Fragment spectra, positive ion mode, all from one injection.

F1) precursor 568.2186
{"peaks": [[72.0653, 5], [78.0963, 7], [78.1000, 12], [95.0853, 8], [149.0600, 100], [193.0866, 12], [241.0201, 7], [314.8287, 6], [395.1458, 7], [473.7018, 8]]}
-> C30H34NO10+; most likely C30H30O10 as [M+NH4]+. No structure assigned. A better scan would help confirm this. Estimated probability 0.92. Retention time: 327 s.
Peak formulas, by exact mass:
- 241.0201 C6H9O10+
- 193.0866 C11H13O3+
- 149.0600 C9H9O2+
- 95.0853 C7H11+
Possible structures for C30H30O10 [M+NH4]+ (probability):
- O=C(OCCOCCOC(=O)c1ccccc1C(=O)OCCOCCOC(=O)c1ccccc1)c1ccccc1 (in silico), p=17%
- not listed, p=83%

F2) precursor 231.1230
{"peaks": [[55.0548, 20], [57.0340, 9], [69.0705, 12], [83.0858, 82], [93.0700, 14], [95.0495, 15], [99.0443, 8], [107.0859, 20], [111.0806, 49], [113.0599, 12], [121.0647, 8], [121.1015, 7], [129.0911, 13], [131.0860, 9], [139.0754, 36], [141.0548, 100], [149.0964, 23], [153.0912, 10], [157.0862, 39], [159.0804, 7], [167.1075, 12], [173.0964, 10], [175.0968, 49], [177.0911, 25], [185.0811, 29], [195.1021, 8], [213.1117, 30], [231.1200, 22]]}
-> C11H19O5+; most likely C11H18O5 as [M+H]+. No structure assigned. Estimated probability 0.80. Retention time: 143 s.
Peak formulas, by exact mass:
- 213.1117 C11H17O4+ (loss of H2O)
- 195.1021 C11H15O3+ (loss of 2 H2O)
- 185.0811 C9H13O4+ (loss of C2H6O)
- 177.0911 C11H13O2+ (loss of 3 H2O)
- 175.0968 C8H15O4+ (loss of C3H4O)
- 167.1075 C10H15O2+ (loss of CH2O2 + H2O)
- 159.0804 C11H11O+ (loss of H8O4)
- 157.0862 C8H13O3+ (loss of C3H6O2)
- 153.0912 C9H13O2+ (loss of C2H6O3)
- 149.0964 C10H13O+ (loss of CH6O4)
- 141.0548 C7H9O3+ (loss of C4H10O2)
- 139.0754 C8H11O2+ (loss of C3H8O3)
- 131.0860 C10H11+
- 129.0911 C7H13O2+
- 121.1015 C9H13+
- 121.0647 C8H9O+
- 113.0599 C6H9O2+
- 111.0806 C7H11O+
- 107.0859 C8H11+
- 99.0443 C5H7O2+
- 95.0495 C6H7O+
- 93.0700 C7H9+
- 83.0858 C6H11+
- 69.0705 C5H9+
- 57.0340 C3H5O+
- 55.0548 C4H7+
Possible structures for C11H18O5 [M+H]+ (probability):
- 8-(oxiran-2-ylmethoxy)-8-oxooctanoic acid, O=C(O)CCCCCCC(=O)OCC1CO1, p=25%
- not listed, p=75%

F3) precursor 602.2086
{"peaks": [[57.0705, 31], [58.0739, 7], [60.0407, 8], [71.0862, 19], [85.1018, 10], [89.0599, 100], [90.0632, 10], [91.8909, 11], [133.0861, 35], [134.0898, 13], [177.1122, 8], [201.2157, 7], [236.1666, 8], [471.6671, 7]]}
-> Best ion formula, uncertain: C26H36NO15+. Estimated probability 0.61. Retention time: 349 s.
Peak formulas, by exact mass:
- 177.1122 C8H17O4+
- 133.0861 C6H13O3+
- 89.0599 C4H9O2+
- 85.1018 C6H13+
- 71.0862 C5H11+
- 57.0705 C4H9+

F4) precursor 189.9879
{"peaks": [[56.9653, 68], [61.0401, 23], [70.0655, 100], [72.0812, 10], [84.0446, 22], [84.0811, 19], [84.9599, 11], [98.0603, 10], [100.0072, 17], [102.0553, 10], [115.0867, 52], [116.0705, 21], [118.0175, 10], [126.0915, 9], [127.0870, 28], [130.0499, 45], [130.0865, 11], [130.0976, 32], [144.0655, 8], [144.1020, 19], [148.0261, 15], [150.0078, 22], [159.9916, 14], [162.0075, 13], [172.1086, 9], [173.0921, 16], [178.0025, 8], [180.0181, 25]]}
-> No formula scored well. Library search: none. Retention time: 17 s.

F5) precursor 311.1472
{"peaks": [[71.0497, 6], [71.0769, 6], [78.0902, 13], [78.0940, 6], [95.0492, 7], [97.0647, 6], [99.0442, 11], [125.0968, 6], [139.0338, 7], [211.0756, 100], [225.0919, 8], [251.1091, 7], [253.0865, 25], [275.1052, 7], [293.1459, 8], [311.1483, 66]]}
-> Fragments with one fitting formula: 99.0442 C5H7O2+, 97.0647 C6H9O+, 95.0492 C6H7O+, 71.0497 C4H7O+. No formula scored well. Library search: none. Retention time: 130 s.

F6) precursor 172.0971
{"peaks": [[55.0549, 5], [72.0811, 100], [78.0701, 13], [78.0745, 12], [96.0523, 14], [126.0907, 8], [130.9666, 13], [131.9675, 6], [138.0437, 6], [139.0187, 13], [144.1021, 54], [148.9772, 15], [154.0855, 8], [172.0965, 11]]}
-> Composition C8H14NO3+; not identified further. A better scan would help confirm this. Estimated probability 0.97. Retention time: 80 s.
Peak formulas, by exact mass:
- 172.0965 precursor
- 154.0855 C8H12NO2+ (loss of H2O)
- 144.1021 C7H14NO2+ (loss of CO)
- 126.0907 C7H12NO+ (loss of CH2O2)
- 72.0811 C4H10N+
- 55.0549 C4H7+
Possible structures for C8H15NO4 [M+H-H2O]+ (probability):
- N-Lactoyl-valine (N-Lac-Val), CC(O)C(=O)NC(C(=O)O)C(C)C, p=12%
- not listed, p=88%

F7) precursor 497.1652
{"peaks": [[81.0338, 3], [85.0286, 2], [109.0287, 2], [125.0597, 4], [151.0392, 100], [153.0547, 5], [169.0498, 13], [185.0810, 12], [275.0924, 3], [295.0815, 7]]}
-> Tentatively COc1cc(C(=O)OCC2OC(Oc3cc(OC)c(OC)c(OC)c3)C(O)C(O)C2O)ccc1O or a related isomer (C23H28O12, [M+H]+). Class: Tannins. Estimated probability 0.53. Retention time: 188 s.
Peak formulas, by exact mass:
- 295.0815 C14H15O7+
- 185.0810 C9H13O4+
- 169.0498 C8H9O4+
- 153.0547 C8H9O3+
- 151.0392 C8H7O3+
- 125.0597 C7H9O2+
Possible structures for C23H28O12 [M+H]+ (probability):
- COc1cc(C(=O)OCC2OC(Oc3cc(OC)c(OC)c(OC)c3)C(O)C(O)C2O)ccc1O, p=53%
- not listed, p=47%

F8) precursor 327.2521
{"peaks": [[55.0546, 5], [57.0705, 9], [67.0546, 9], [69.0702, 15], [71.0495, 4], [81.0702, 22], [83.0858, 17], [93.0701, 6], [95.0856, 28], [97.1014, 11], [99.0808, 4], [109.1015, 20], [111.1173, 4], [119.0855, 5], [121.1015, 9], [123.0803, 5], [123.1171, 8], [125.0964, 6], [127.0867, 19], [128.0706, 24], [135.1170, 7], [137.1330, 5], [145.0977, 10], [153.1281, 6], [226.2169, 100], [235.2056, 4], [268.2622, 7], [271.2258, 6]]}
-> Fragments with one fitting formula: 153.1281 C10H17O+, 135.1170 C10H15+, 127.0867 C6H11N2O+, 125.0964 C8H13O+, 123.1171 C9H15+, 121.1015 C9H13+, 109.1015 C8H13+, 97.1014 C7H13+, 95.0856 C7H11+, 93.0701 C7H9+, 83.0858 C6H11+, 81.0702 C6H9+, 69.0702 C5H9+, 67.0546 C5H7+, 55.0546 C4H7+. No formula scored well. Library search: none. Retention time: 294 s.

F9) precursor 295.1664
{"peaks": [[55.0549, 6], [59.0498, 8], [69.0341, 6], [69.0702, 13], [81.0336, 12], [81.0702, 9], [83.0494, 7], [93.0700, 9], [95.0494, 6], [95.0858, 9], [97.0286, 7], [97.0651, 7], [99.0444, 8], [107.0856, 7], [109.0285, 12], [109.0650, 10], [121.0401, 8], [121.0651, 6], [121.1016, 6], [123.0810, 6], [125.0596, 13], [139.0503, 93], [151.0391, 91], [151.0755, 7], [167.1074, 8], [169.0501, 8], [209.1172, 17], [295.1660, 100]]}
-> C15H23N2O4+; most likely C15H22N2O4 as [M+H]+. No structure assigned. Estimated probability 0.71. Retention time: 167 s.
Peak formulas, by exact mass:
- 295.1660 precursor
- 209.1172 C12H17O3+ (loss of C3H6N2O)
- 169.0501 C8H9O4+
- 167.1074 C10H15O2+
- 151.0755 C9H11O2+
- 151.0391 C8H7O3+
- 139.0503 C6H7N2O2+
- 125.0596 C7H9O2+
- 121.1016 C9H13+
- 121.0651 C8H9O+
- 121.0401 C6H5N2O+
- 109.0650 C7H9O+
- 109.0285 C6H5O2+
- 107.0856 C8H11+
- 99.0444 C5H7O2+
- 97.0651 C6H9O+
- 97.0286 C5H5O2+
- 95.0858 C7H11+
- 95.0494 C6H7O+
- 93.0700 C7H9+
- 83.0494 C5H7O+
- 81.0702 C6H9+
- 81.0336 C5H5O+
- 69.0702 C5H9+
- 69.0341 C4H5O+
- 59.0498 C3H7O+
- 55.0549 C4H7+

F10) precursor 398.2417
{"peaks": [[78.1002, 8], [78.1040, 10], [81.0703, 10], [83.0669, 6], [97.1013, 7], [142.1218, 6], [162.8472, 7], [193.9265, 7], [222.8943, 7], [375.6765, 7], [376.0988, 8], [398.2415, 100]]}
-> Composition C21H33N3NaO3+; not identified further. Another ion of the same compound would help confirm this. Retention time: 275 s.

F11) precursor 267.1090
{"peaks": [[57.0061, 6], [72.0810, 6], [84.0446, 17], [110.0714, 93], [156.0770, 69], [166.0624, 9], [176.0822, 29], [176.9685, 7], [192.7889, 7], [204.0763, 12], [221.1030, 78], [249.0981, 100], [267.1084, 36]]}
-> Tentatively O=C1CCC(C(=O)NC(Cc2cnc[nH]2)C(=O)O)N1 or a related isomer (C11H14N4O4, [M+H]+). Class: Carboxylic acids and derivatives. Estimated probability 0.60. Retention time: 19 s.
Peak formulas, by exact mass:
- 267.1084 precursor
- 249.0981 C11H13N4O3+ (loss of H2O)
- 221.1030 C10H13N4O2+ (loss of CH2O2)
- 204.0763 C10H10N3O2+ (loss of CH5NO2)
- 176.0822 C9H10N3O+ (loss of C2H5NO3)
- 156.0770 C6H10N3O2+
- 110.0714 C5H8N3+
- 84.0446 C4H6NO+
- 72.0810 C4H10N+
Possible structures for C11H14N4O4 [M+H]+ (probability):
- O=C1CCC(C(=O)NC(Cc2cnc[nH]2)C(=O)O)N1, p=60%
- not listed, p=40%

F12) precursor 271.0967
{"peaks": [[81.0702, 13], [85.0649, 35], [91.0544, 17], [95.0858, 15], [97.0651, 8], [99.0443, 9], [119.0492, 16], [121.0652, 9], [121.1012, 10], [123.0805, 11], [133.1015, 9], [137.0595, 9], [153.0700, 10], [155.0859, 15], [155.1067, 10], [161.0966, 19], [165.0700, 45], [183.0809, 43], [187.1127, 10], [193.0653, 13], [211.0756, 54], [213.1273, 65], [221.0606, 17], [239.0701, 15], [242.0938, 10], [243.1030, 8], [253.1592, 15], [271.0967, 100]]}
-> C16H15O4+; most likely C16H14O4 as [M+H]+. No structure assigned. Estimated probability 0.79. Retention time: 231 s.
Peak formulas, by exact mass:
- 271.0967 precursor
- 242.0938 C15H14O3+•
- 239.0701 C15H11O3+ (loss of CH4O)
- 221.0606 C15H9O2+ (loss of CH6O2)
- 211.0756 C14H11O2+ (loss of C2H4O2)
- 193.0653 C14H9O+ (loss of C2H6O3)
- 187.1127 C13H15O+ (loss of C3O3)
- 183.0809 C13H11O+ (loss of C3H4O3)
- 165.0700 C13H9+
- 155.0859 C12H11+
- 153.0700 C12H9+
- 137.0595 C8H9O2+
- 121.0652 C8H9O+
- 119.0492 C8H7O+
- 99.0443 C5H7O2+
- 97.0651 C6H9O+
- 91.0544 C7H7+
- 85.0649 C5H9O+
- 81.0702 C6H9+
Possible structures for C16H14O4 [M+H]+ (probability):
- COc1cc(C=Cc2ccc(O)c(C=O)c2)ccc1O, p=6%
- COc1cc(C=Cc2ccc(O)cc2)cc(C=O)c1O (in silico), p=5%
- not listed, p=89%

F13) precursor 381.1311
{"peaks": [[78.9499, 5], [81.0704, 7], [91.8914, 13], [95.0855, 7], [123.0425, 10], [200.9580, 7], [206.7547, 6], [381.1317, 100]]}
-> Best ion formula, uncertain: C20H22NaO6+. Retention time: 298 s.

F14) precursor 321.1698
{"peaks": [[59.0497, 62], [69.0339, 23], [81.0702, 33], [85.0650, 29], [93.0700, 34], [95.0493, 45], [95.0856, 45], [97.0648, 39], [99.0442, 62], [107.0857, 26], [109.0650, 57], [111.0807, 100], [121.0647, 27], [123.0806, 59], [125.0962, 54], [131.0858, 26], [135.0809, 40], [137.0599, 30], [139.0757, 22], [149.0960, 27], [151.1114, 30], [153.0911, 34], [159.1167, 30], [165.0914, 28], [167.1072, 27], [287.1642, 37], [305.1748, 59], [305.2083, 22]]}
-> Losses from the precursor: C6H10O5 to 159.1167. Fragments with one fitting formula: 167.1072 C10H15O2+, 165.0914 C10H13O2+, 159.1167 C12H15+, 153.0911 C9H13O2+, 149.0960 C10H13O+, 139.0757 C8H11O2+, 137.0599 C8H9O2+, 135.0809 C9H11O+, 131.0858 C10H11+, 125.0962 C8H13O+, 121.0647 C8H9O+, 111.0807 C7H11O+, 109.0650 C7H9O+, 107.0857 C8H11+, 99.0442 C5H7O2+, 97.0648 C6H9O+, 95.0856 C7H11+, 95.0493 C6H7O+, 93.0700 C7H9+, 85.0650 C5H9O+, 81.0702 C6H9+, 69.0339 C4H5O+. No formula scored well. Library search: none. Retention time: 187 s.

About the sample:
Organism: Homo sapiens
Instrument: Q Exactive
Material: skin swab
Data set: Pharm vs Control Skin study
Keywords: Skin, Metabolomics, Drugs
